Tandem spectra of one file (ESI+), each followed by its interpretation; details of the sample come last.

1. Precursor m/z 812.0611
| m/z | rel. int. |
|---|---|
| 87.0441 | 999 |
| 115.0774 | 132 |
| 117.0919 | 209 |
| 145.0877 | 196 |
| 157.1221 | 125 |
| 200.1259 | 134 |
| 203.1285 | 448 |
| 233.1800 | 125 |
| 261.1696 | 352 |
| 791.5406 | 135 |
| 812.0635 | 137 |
Small ions: 157.1221 C9H17O2+, 87.0441 C4H7O2+. Formula: undetermined. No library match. RT 618 s.

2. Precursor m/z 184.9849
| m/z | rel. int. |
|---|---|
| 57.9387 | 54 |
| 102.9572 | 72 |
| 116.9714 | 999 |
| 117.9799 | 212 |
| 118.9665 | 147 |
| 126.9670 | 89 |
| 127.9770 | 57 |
Likely inorganic or metal-containing ion. RT 647 s.

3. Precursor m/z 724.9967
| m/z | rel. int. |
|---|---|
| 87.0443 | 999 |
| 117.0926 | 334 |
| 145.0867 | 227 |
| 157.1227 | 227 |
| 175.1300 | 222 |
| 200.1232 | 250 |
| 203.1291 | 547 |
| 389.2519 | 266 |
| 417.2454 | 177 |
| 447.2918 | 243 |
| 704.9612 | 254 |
Small ions: 157.1227 C9H17O2+, 87.0443 C4H7O2+. Formula: undetermined. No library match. RT 590 s.

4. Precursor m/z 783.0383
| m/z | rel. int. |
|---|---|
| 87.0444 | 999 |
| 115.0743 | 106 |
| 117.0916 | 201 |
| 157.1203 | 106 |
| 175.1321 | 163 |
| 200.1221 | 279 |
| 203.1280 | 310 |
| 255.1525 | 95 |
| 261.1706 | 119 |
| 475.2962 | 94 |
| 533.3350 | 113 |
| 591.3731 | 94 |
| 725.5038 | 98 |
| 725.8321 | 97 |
Small ions: 117.0916 C6H13O2+, 87.0444 C4H7O2+. Formula: undetermined. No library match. RT 608 s.

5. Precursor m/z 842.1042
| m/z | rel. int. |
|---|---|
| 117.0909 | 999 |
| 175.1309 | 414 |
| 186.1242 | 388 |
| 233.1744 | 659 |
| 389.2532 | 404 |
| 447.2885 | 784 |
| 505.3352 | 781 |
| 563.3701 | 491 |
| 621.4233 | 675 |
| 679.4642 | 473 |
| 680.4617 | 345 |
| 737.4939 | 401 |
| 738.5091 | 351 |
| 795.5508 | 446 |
Small ions: 117.0909 C6H13O2+. Formula: undetermined. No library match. RT 615 s.

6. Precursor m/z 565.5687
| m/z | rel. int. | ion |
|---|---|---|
| 158.9639 | 77 |  |
| 226.9565 | 52 |  |
| 281.2960 | 100 | C18H37N2+ |
| 282.2795 | 999 | C18H36NO+ |
| 283.2869 | 129 |  |
| 299.3064 | 170 | C18H39N2O+ |
| 300.3130 | 47 |  |
| 309.3271 | 94 | C20H41N2+ |
| 310.3100 | 770 | C20H40NO+ |
| 311.3139 | 135 |  |
| 327.3362 | 143 | C20H43N2O+ |
| 328.3368 | 50 |  |
| 563.3799 | 129 |  |
| 565.5664 | 121 | C36H73N2O2+ precursor |
[M+H]+ of C36H72N2O2; probably N-[2-(hexadecanoylamino)ethyl]octadecanamide, CCCCCCCCCCCCCCCCCC(=O)NCCNC(=O)CCCCCCCCCCCCCCC or a near isomer. Likely class: Fatty Acyls. RT 619 s.
Structure candidates for C36H72N2O2 [M+H]+, most likely first: N-[2-(hexadecanoylamino)ethyl]octadecanamide, CCCCCCCCCCCCCCCCCC(=O)NCCNC(=O)CCCCCCCCCCCCCCC (0.73) | none of these (0.27)

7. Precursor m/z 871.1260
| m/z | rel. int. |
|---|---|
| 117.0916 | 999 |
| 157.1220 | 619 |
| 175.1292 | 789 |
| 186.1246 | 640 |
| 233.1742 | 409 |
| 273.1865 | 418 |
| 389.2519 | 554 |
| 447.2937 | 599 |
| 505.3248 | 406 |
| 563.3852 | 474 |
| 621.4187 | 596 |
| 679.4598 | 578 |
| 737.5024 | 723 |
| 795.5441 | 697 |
Small ions: 157.1220 C9H17O2+, 117.0916 C6H13O2+. Formula: undetermined. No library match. RT 629 s.

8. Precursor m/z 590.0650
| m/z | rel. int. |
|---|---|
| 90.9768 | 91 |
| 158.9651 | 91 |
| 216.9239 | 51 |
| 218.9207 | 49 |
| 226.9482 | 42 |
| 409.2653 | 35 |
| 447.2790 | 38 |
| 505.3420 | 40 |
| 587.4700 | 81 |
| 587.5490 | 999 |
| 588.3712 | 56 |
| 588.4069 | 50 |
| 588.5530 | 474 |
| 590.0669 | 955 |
Likely inorganic or metal-containing ion. This scan alone may not settle the call. RT 631 s.

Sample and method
Organism: Mus musculus
Instrument: maXis
Preparation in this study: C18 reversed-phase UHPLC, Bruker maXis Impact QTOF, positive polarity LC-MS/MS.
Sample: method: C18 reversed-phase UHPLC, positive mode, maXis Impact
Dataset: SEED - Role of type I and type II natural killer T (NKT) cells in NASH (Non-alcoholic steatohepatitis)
